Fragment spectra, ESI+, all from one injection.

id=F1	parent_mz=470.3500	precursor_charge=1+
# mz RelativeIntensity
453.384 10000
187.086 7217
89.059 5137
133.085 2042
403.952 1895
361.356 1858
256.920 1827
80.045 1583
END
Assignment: By mass alone: 89.059 C4H9O2+. Often a marker: 89.059 (polyethylene glycol unit); isomers are possible. Observed at 4.7 min. Energy setting: 35.

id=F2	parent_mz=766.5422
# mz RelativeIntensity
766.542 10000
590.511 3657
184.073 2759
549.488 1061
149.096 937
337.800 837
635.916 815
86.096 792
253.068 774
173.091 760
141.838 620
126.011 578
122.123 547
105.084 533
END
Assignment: Mass differences fit C6H8O6 to 590.511. By mass alone: 173.091 C7H13N2O3+, 149.096 C10H13O+, 86.096 C5H12N+. Observed at 5.0 min. Energy setting: 35.

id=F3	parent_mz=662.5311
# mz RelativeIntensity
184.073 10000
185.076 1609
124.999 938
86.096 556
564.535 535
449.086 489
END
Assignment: Lipid SM 31:1;O2 (C36H73N2O6P, [M+H]+); chains and positions are not fixed. What was isolated is the M+1 isotope of that ion. Estimated probability 0.91. Observed at 4.7 min. Energy setting: 35.

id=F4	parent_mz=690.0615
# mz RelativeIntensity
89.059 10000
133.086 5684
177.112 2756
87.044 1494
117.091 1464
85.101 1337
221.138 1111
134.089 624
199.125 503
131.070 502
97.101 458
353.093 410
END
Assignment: Ranked ion formulas (unconfirmed): C21H24NO25+, score 0.75. If C21H24NO25+: assigned ions: 177.112 C8H17O4+, 131.070 C6H11O3+, 117.091 C6H13O2+, 97.101 C7H13+, 89.059 C4H9O2+, 87.044 C4H7O2+, 85.101 C6H13+. Observed at 4.4 min. Energy setting: 35.

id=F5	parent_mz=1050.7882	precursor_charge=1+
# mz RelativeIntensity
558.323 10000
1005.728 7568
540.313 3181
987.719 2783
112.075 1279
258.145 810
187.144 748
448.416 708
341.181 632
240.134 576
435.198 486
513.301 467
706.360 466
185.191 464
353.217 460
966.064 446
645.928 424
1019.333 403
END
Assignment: Mass differences fit C2H7N to 1005.728. By mass alone: 112.075 C6H10NO+. Observed at 5.3 min. Energy setting: 35.

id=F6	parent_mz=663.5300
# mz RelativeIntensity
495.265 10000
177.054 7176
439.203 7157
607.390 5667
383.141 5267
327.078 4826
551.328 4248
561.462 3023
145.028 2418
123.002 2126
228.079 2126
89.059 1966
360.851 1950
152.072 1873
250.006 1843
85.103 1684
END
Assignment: Tentative composition C36H74N2O6P+. What was isolated is the M+2 isotope of that ion. Observed at 4.5 min. Energy setting: 35.

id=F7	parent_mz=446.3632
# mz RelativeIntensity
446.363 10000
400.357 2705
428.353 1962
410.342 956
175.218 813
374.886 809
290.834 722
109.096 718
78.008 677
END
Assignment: Tentative composition C28H48NO3+. A better scan would help confirm this. Observed at 4.4 min. Energy setting: 35.

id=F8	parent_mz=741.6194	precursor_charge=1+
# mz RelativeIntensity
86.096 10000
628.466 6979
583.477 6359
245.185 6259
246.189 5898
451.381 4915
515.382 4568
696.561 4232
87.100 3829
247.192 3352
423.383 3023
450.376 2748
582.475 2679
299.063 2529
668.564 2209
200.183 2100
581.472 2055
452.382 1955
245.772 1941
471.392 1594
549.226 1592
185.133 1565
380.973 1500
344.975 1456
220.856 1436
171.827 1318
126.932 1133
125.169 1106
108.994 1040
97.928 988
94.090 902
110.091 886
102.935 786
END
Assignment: Mass differences fit C2H7N to 696.561. By mass alone: 86.096 C5H12N+. Often a marker: 86.096 (leucine or isoleucine immonium); isomers are possible. Observed at 4.3 min. Energy setting: 35.

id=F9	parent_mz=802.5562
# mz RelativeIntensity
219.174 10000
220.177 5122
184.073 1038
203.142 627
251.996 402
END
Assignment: [M+NH4]+ of C48H69N3O6; a weak lead is Irganox 3114, CC(C)(C)c1cc(Cn2c(=O)n(Cc3cc(C(C)(C)C)c(O)c(C(C)(C)C)c3)c(=O)n(Cc3cc(C(C)(C)C)c(O)c(C(C)(C)C)c3)c2=O)cc(C(C)(C)C)c1O or something close to it. What was isolated is the M+1 isotope of that ion. Estimated probability 0.60. Observed at 4.3 min. Energy setting: 35.

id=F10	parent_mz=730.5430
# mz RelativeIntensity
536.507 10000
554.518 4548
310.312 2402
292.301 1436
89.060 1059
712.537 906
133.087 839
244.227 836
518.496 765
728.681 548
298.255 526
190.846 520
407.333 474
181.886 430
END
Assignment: Ion formula C38H77NNaO10+; adduct and structure open. This ion alone may not settle the call. Observed at 4.2 min. Energy setting: 35.

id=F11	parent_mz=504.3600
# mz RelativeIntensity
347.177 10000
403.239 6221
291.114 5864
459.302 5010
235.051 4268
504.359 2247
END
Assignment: Mass differences fit C2H7N to 459.302. Ranked ion formulas (unconfirmed): C30H51NO3P+, score 0.10. Observed at 4.1 min. Energy setting: 35.

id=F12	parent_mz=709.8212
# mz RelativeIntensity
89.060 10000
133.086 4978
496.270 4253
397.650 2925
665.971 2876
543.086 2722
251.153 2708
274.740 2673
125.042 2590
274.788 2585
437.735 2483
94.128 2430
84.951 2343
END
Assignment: By mass alone: 89.060 C4H9O2+. Often a marker: 89.060 (polyethylene glycol unit); isomers are possible. Observed at 4.7 min. Energy setting: 35.

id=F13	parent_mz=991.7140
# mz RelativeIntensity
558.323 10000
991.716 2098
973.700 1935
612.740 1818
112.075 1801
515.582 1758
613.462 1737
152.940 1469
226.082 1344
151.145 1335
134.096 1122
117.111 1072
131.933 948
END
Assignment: Mass differences fit H2O to 973.700. By mass alone: 134.096 C9H12N+, 112.075 C6H10NO+. Observed at 4.6 min. Energy setting: 35.

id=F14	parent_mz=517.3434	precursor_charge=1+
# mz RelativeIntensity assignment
363.172 10000 C20H28O4P+
251.046 8973 C12H12O4P+
307.109 7459 C16H20O4P+
419.235 5770 C24H36O4P+
165.091 4096
370.355 1753
166.094 1572
461.281 1291 C27H42O4P+
475.297 1263 C28H44O4P+
405.217 730 C23H34O4P+
135.116 673 C10H15+
411.333 635
227.196 560
81.070 559 C6H9+
228.254 545
155.159 543
253.156 539 C11H26O4P+
256.179 523
101.109 500
236.104 477
234.074 419
END
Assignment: Tentative composition C31H50O4P+. Estimated probability 0.59. Observed at 4.9 min. Energy setting: 35.
Ranked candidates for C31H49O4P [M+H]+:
- 0.12 CC(C)OP(=O)(Oc1ccc(C(C)(C)C)cc1C(C)(C)C)Oc1ccc(C(C)(C)C)cc1C(C)(C)C (in silico)
- 0.88 something else

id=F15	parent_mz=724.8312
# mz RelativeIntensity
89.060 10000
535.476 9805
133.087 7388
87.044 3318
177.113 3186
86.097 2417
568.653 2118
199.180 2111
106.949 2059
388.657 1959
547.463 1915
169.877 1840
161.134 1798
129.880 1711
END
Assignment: By mass alone: 89.060 C4H9O2+, 87.044 C4H7O2+, 86.097 C5H12N+. Often a marker: 89.060 (polyethylene glycol unit), 86.097 (leucine or isoleucine immonium); isomers are possible. Observed at 4.6 min. Energy setting: 35.

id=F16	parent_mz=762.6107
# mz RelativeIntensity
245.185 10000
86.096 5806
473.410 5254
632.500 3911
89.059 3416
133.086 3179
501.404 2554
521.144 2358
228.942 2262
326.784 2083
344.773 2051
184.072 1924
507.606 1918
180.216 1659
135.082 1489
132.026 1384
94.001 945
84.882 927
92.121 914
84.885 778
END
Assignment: By mass alone: 89.059 C4H9O2+, 86.096 C5H12N+. Often a marker: 89.059 (polyethylene glycol unit); isomers are possible. The spectrum may be mixed. Observed at 4.5 min. Energy setting: 35.

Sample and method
Source: Homo sapiens
Acquired on: Obitrap ID-X Tribrid
Sample metadata: material: tibial bone; clinical group: deceased body donor; time: 219 days post-mortem; decomposition stage: Skeletonised; method: reversed-phase C18, positive ESI, lipidomics
Study: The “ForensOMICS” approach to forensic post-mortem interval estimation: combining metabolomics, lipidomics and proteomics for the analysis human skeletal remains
